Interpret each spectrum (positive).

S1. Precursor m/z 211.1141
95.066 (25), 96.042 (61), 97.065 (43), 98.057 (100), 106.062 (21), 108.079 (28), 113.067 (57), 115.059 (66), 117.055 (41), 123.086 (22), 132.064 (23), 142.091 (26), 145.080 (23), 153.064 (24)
Not annotated. Retention 4.4 min.

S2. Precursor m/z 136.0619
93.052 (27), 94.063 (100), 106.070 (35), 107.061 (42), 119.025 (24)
Best ion formula, uncertain: C5H6N5+. Some main peaks are unassigned, so the spectrum may be mixed. Retention 2.0 min.

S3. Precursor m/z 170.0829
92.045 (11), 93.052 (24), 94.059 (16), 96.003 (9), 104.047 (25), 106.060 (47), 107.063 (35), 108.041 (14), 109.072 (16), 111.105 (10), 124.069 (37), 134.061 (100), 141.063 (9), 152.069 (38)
Likely formula C8H11NO3 ([M+H]+, ion C8H12NO3+). Some main peaks are unassigned, so the spectrum may be mixed. Retention 2.1 min.

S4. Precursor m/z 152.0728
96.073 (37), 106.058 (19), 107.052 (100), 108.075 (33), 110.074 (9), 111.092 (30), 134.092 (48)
Mass differences fit CH3NO to 107.052. Retention 4.0 min.

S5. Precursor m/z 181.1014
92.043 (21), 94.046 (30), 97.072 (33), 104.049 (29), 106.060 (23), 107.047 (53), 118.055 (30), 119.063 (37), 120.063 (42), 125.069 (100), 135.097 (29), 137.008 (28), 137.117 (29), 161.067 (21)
Not annotated. Retention 3.6 min.

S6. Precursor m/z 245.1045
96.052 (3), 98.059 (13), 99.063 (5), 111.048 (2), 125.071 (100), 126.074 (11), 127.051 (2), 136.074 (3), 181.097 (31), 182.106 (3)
Ranked ion formulas (unconfirmed): C12H13N4O2+, score 0.25; C11H18ClN2O2+, score 0.12. Retention 3.6 min.

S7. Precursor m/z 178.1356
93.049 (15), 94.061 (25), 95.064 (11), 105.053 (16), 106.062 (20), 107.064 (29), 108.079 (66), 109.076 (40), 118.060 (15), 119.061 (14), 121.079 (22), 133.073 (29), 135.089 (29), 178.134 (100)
Mass differences fit C3H9N to 119.061. Small ions: 109.076 C6H9N2+. Retention 2.0 min.

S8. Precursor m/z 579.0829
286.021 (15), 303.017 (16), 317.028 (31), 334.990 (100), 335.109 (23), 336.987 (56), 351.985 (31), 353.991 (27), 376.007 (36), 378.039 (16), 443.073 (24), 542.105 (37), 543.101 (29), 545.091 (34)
Mass differences fit H2S to 545.091, HCl to 543.101. Retention 3.4 min.

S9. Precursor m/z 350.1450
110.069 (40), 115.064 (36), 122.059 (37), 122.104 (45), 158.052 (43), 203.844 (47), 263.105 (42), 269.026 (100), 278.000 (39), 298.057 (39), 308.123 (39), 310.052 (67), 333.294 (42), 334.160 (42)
No confident match or formula. Retention 3.9 min.

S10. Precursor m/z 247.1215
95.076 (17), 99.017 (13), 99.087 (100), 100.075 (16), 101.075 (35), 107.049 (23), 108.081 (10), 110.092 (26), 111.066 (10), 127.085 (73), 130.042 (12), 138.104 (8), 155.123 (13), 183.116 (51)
Small ions: 108.081 C7H10N+, 99.017 C3H3N2O2+. Retention 4.1 min.

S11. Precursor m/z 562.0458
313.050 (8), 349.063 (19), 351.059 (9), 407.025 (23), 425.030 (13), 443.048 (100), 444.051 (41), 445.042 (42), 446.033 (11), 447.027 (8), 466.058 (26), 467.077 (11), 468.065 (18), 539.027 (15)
Ranked ion formulas (unconfirmed): C15H22N3O16P2+, score 0.15. Retention 1.8 min.

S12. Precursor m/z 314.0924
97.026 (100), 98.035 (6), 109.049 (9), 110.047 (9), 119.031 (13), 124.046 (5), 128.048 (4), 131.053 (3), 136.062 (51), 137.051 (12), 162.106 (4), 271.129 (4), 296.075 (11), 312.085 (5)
Likely formula C11H15N5O4S ([M+H]+, ion C11H16N5O4S+). Retention 2.6 min.
Fragment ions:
- m/z 98.035 C3H4N3O+
Chance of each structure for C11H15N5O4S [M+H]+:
- 21% 5'-Deoxy-5'-(methylsulfinyl)adenosine, C[S+]([O-])CC1OC(n2cnc3c(N)ncnc32)C(O)C1O
- 13% Nc1ncnc2c1ncn2C1OC(COCS)C(O)C1O
- 4% CSC1(n2cnc3c(N)ncnc32)OC(CO)C(O)C1O
- 4% Nc1ncnc2c1ncn2C1OC(CO)C(O)C1OCS
- 58% none of these

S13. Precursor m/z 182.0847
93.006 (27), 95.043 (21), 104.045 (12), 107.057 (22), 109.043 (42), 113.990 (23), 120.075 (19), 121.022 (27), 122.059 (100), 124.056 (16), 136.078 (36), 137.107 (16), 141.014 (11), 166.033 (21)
Mass differences fit CH2O2 to 136.078. Retention 2.8 min.

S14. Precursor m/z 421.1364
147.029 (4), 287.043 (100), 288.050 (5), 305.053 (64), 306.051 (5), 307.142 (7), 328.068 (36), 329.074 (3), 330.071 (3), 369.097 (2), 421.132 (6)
Likely metal adduct ion. Retention 1.7 min.

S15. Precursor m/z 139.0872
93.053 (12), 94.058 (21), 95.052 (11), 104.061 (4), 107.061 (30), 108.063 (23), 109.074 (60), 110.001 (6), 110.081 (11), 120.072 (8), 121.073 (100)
Best ion formula, uncertain: C7H11N2O+. A better scan would help confirm this. Retention 4.4 min.

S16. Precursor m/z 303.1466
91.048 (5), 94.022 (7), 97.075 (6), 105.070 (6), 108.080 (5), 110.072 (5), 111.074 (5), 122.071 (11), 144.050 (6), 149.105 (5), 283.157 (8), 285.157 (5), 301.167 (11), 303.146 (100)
Not annotated. Retention 3.8 min.

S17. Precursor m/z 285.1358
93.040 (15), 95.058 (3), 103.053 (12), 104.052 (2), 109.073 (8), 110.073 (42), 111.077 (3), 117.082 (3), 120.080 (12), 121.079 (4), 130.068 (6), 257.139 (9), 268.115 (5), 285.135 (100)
Best ion formula, uncertain: C15H17N4O2+. Likely class: Carboxylic acids and derivatives. Retention 4.4 min.
Fragment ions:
- m/z 285.135 precursor
- m/z 257.139 C14H17N4O+ (loss of CO)
- m/z 120.080 C8H10N+
- m/z 103.053 C8H7+
Chance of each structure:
- 30% Phe-his, NC(Cc1ccccc1)C(=O)NC(Cc1cnc[nH]1)C(=O)O as [M+H-H2O]+
- 30% CYCLO(-HIS-PHE), O=C1NC(Cc2cnc[nH]2)C(=O)NC1Cc1ccccc1 as [M+H]+
- 40% none of these

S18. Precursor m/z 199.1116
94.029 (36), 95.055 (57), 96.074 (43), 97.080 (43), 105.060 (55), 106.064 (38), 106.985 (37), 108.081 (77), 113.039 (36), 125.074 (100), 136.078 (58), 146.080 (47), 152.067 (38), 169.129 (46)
No annotation. Retention 2.2 min.

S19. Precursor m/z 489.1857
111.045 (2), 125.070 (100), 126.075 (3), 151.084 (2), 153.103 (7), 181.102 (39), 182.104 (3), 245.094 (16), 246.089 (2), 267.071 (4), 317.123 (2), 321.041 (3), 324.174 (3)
Best ion formula, uncertain: C20H33N4O6S2+. Retention 3.5 min.
Fragment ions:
- m/z 153.103 C8H13N2O+
- m/z 125.070 C6H9N2O+
Chance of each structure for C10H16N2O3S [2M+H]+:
- 30% Cyclo(L-Pro-OMet), C[S+]([O-])CCC1NC(=O)C2CCCN2C1=O
- 70% none of these

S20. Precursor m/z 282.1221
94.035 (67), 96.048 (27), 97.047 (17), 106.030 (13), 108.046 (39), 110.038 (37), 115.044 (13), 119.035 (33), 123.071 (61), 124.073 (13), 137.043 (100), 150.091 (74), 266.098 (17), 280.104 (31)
Likely formula C11H15N5O4 ([M+H]+, ion C11H16N5O4+). A better scan would help confirm this. Retention 3.5 min.
Fragment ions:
- m/z 150.091 C9H12NO+
- m/z 137.043 C5H5N4O+
Chance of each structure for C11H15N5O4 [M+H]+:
- 17% N6-Methyladenosine, CNc1ncnc2c1ncn2C1OC(CO)C(O)C1O
- 6% 1-Methyladenosine, Cn1cnc2c(ncn2C2OC(CO)C(O)C2O)c1=N
- 77% none of these

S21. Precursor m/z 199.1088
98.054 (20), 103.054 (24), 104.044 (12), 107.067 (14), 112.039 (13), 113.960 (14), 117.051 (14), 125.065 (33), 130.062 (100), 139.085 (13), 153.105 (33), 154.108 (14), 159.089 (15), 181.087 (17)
Best ion formula, uncertain: C9H15N2O3+. Retention 3.4 min.

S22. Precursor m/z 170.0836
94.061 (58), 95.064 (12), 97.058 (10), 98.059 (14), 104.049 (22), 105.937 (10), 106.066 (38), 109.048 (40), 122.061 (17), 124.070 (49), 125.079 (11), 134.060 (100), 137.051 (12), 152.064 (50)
Mass differences fit CH2O2 + H2O to 106.066. Retention 2.7 min.

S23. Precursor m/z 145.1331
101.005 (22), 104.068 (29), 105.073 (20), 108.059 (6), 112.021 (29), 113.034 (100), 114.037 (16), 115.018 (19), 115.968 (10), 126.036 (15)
Best ion formula, uncertain: C7H17N2O+. Some main peaks are unassigned, so the spectrum may be mixed. Retention 4.3 min.

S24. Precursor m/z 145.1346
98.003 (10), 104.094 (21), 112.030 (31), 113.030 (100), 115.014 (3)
Best ion formula, uncertain: C7H17N2O+. Some main peaks are unassigned, so the spectrum may be mixed. Retention 4.3 min.

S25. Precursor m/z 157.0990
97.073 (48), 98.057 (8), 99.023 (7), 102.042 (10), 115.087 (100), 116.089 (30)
Mass differences fit C2H2O to 115.087. Small ions: 115.087 C5H11N2O+. Retention 3.2 min.

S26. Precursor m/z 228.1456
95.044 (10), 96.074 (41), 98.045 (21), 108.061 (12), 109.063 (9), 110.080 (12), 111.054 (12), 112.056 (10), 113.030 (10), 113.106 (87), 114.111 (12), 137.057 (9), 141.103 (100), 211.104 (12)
Best ion formula, uncertain: C9H18N5O2+. This spectrum alone may not be enough to confirm it. Retention 4.5 min.
Fragment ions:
- m/z 141.103 C7H13N2O+ (loss of C2H5N3O)
- m/z 113.106 C6H13N2+
- m/z 111.054 C5H7N2O+
Chance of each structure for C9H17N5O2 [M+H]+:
- 10% CC1NC(=O)C(CCCNC(=N)N)NC1=O (in silico)
- 90% none of these

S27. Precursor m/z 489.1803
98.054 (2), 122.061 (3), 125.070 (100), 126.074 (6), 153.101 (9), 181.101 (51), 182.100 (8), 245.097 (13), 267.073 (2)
Best ion formula, uncertain: C20H33N4O6S2+. Retention 3.6 min.
Fragment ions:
- m/z 153.101 C8H13N2O+
- m/z 125.070 C6H9N2O+
Chance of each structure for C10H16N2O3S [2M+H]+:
- 30% Cyclo(L-Pro-OMet), C[S+]([O-])CCC1NC(=O)C2CCCN2C1=O
- 70% none of these

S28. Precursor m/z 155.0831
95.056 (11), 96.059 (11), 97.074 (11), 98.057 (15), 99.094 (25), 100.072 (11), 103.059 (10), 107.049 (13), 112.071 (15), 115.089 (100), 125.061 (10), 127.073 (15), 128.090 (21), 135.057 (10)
Best ion formula, uncertain: C7H11N2O2+. A better scan would help confirm this. Some main peaks are unassigned, so the spectrum may be mixed. Retention 3.0 min.

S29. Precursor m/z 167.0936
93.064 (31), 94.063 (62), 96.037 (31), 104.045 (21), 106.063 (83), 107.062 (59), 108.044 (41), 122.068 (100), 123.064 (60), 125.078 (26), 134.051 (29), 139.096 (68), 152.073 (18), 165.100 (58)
Best ion formula, uncertain: C7H11N4O+. A better scan would help confirm this. Some main peaks are unassigned, so the spectrum may be mixed. Retention 2.0 min.

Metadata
Source: Bacillus subtilis
Mass spectrometer: micrOTOF-Q II
Run details: method: C18 reverse phase, ESI positive, micrOTOF-Q II; insecticidal activity class: C; medium: A1 liquid medium; material: bacterial culture extract; extract: ethyl acetate
Title: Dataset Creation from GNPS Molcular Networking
Keywords: Marine, Bacteria
Accession: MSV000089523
